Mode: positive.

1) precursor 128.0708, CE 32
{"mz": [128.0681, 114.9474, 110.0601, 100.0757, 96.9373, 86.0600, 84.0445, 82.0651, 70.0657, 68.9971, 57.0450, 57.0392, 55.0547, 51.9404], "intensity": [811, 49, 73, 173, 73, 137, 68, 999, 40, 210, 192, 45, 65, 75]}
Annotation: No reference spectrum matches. Candidate ion formulas, none certain: C6H10NO2+ 0.94. Top candidate: [M+H]+ of C6H9NO2. Under C6H10NO2+: fragments: 110.0601 C6H8NO+, 100.0757 C5H10NO+, 86.0600 C4H8NO+, 84.0445 C4H6NO+, 82.0651 C5H8N+, 70.0657 C4H8N+, 68.9971 C3HO2+, 55.0547 C4H7+. Losses from the precursor: CH2O2 to 82.0651. The spectrum may be mixed. It comes off at 1.3 min.

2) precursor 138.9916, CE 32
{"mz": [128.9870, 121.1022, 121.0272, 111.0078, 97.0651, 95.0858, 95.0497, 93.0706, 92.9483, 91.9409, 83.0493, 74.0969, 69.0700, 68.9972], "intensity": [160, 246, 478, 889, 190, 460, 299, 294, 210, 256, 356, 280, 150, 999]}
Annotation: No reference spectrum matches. Formula: undetermined. The spectrum may be mixed. It comes off at 1.3 min.

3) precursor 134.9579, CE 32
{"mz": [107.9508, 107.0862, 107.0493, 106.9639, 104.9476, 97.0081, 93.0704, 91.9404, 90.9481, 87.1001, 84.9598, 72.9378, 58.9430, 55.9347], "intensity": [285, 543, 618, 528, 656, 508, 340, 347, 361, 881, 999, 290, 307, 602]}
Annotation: Reads as inorganic or metal-containing ion. The spectrum may be mixed. It comes off at 1.3 min.

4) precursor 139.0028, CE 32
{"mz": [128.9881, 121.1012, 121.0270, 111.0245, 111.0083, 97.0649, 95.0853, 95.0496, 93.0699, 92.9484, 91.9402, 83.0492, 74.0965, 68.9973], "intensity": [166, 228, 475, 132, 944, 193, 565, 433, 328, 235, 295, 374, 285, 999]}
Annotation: Ion formula probably C6H3O4+. The spectrum may be mixed. It comes off at 1.3 min.

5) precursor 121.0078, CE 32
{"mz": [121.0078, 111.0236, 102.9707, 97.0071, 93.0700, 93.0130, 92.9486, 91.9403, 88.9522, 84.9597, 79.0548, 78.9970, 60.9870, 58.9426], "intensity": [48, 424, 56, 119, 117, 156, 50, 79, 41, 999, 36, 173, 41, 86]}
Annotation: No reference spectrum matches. Formula: undetermined. The spectrum may be mixed. It comes off at 1.3 min.

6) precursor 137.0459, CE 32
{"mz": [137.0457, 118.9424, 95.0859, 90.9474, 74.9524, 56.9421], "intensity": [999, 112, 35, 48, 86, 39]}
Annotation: The ion is C5H5N4O+. A better scan would help confirm this. The spectrum may be mixed. It comes off at 1.3 min.

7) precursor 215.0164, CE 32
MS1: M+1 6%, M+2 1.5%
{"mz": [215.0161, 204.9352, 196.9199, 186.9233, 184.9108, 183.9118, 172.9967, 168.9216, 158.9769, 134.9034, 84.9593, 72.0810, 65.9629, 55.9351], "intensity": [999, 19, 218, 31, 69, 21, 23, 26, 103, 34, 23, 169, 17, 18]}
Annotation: Reads as inorganic or metal-containing ion. It comes off at 1.4 min.

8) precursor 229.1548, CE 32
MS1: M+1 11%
{"mz": [229.1548, 214.9250, 210.9889, 202.9224, 200.9186, 184.9125, 183.9124, 182.9085, 142.0865, 134.9039, 124.0757, 114.0554, 70.0653, 60.0812], "intensity": [999, 8, 25, 11, 15, 25, 8, 12, 125, 12, 17, 9, 40, 16], "label": ["C11H21N2O3+ precursor", "", "", "", "", "", "", "", "C7H12NO2+ (C4H9NO lost)", "", "C7H10NO+", "C5H8NO2+", "C4H8N+ pyrrolinium (proline/pyrrolidine immonium)", "C3H10N+ protonated trimethylamine"]}
Annotation: Likely Tmap, CC(C(=O)N1CCCC1C(=O)[O-])[N+](C)(C)C (C11H21N2O3, [M]+). It comes off at 1.4 min.
Possible structures for C11H20N2O3 [M]+ (probability): 70% Tmap, CC(C(=O)N1CCCC1C(=O)[O-])[N+](C)(C)C; 30% something else

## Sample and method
Species: Homo sapiens
Mass spectrometer: Thermo Q Exactive HF-X Orbitrap
Run type: standard
Material: NIST SRM 1950 blood plasma
Sample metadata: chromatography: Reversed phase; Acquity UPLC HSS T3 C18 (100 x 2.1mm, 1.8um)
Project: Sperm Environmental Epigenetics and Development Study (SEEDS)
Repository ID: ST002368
